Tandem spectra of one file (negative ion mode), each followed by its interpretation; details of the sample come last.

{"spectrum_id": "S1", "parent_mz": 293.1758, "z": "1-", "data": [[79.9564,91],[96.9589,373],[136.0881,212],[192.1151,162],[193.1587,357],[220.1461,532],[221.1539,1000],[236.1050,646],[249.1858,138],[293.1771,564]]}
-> Mass differences fit CO2 to 249.1858. No confident formula. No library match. tR 11.8 min. Energy setting: 40.

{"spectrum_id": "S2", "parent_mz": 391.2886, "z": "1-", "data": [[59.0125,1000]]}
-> Tentative composition C21H43O4S-. This ion alone may not settle the call. tR 11.9 min. Energy setting: 40.

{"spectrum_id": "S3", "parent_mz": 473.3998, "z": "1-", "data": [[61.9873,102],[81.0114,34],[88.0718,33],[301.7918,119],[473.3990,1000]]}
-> Tentative composition C31H53O3-. tR 11.8 min. Energy setting: 40.

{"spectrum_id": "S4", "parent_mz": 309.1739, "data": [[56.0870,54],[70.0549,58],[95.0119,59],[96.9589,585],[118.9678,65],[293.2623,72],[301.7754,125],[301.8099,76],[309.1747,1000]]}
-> Ion formula C14H29O5S-; adduct and structure open. A better scan would help confirm this. tR 11.8 min. Energy setting: 40.

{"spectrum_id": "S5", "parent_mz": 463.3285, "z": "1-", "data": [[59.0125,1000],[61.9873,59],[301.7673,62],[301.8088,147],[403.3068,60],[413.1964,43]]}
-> Tentative composition C24H47O8-. A better scan would help confirm this. tR 11.8 min. Energy setting: 40.

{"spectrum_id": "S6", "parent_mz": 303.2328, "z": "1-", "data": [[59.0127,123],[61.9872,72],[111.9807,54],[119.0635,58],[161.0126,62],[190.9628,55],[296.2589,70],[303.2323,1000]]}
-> Tentative composition C20H31O2-. tR 11.9 min. Energy setting: 40.

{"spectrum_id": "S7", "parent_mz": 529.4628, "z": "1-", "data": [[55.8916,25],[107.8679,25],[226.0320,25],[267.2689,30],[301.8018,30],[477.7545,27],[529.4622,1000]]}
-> Tentative composition C35H61O3-. A better scan would help confirm this. tR 11.8 min. Energy setting: 40.

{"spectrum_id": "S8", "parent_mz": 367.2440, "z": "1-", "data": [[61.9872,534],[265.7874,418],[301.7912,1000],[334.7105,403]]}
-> Tentative composition C19H40ClO2S-. This ion alone may not settle the call. tR 11.9 min. Energy setting: 40.

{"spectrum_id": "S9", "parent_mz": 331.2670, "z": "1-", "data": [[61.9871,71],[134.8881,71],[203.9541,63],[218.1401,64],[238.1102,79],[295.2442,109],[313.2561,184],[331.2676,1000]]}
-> Tentative composition C19H39O2S-. A better scan would help confirm this. tR 11.8 min. Energy setting: 40.

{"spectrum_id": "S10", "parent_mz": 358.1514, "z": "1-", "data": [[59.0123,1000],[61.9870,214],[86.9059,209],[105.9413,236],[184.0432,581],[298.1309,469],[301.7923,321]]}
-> Reads as metal adduct ion. Estimated probability 0.59. tR 11.8 min. Energy setting: 40.

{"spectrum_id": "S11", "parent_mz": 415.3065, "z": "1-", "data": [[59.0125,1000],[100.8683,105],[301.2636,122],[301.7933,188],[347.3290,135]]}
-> Tentative composition C23H43O6-. tR 11.9 min. Energy setting: 40.

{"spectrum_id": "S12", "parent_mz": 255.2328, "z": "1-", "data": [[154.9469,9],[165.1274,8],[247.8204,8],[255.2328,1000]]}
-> Tentative composition C16H31O2-. tR 11.8 min. Energy setting: 40.

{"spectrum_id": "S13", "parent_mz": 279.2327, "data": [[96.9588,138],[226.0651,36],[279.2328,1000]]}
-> Ion formula C18H31O2-; adduct and structure open. A better scan would help confirm this. tR 11.8 min. Energy setting: 40.

{"spectrum_id": "S14", "parent_mz": 311.1685, "z": "1-", "data": [[79.9562,17],[183.0112,432,"C8H7O3S-"],[184.0188,41],[197.0271,23,"C9H9O3S-"],[216.0088,15],[301.7863,18],[311.1684,1000,"C17H27O3S- (precursor)"]]}
-> Tentative composition C17H27O3S-. This spectrum alone may not be enough to confirm it. Estimated probability 0.81. tR 11.8 min. Energy setting: 40.
Chance of each structure for C17H28O3S [M-H]-: 4-undecan-3-ylbenzenesulfonic acid, CCCCCCCCC(CC)c1ccc(S(=O)(=O)O)cc1, p=0.09; 4-undecan-6-ylbenzenesulfonic acid, CCCCCC(CCCCC)c1ccc(S(=O)(=O)O)cc1, p=0.08; C11-LAS, CCCCCCC(CCCC)c1ccc(S(=O)(=O)O)cc1, p=0.05; 4-undecan-2-ylbenzenesulfonic acid, CCCCCCCCCC(C)c1ccc(S(=O)(=O)O)cc1, p=0.05; other, p=0.73

{"spectrum_id": "S15", "parent_mz": 325.1841, "z": "1-", "data": [[61.9870,29],[183.0113,413,"C8H7O3S-"],[184.0195,29],[197.0272,32,"C9H9O3S-"],[301.7835,13],[325.1841,1000,"C18H29O3S- (precursor)"]]}
-> [M-H]- of C18H30O3S; a weak lead is 4-dodecan-6-ylbenzenesulfonic acid, CCCCCCC(CCCCC)c1ccc(S(=O)(=O)O)cc1 or something close to it. Estimated probability 0.52. tR 11.8 min. Energy setting: 40.
Chance of each structure for C18H30O3S [M-H]-: 4-dodecan-3-ylbenzenesulfonic acid, CCCCCCCCCC(CC)c1ccc(S(=O)(=O)O)cc1, p=0.30; 4-dodecan-2-ylbenzenesulfonic acid, CCCCCCCCCCC(C)c1ccc(S(=O)(=O)O)cc1, p=0.09; 4-dodecan-6-ylbenzenesulfonic acid, CCCCCCC(CCCCC)c1ccc(S(=O)(=O)O)cc1, p=0.03; 4-(4,6,8-trimethylnonan-3-yl)benzenesulfonic acid, CCC(c1ccc(S(=O)(=O)O)cc1)C(C)CC(C)CC(C)C, p=0.03; other, p=0.55

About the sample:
Instrument: Thermo Q Exactive HF hybrid Orbitrap
Study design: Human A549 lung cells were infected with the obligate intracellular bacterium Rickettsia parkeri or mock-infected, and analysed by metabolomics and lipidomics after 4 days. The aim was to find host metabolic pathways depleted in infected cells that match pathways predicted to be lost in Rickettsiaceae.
Sample metadata: run type: blank
Title: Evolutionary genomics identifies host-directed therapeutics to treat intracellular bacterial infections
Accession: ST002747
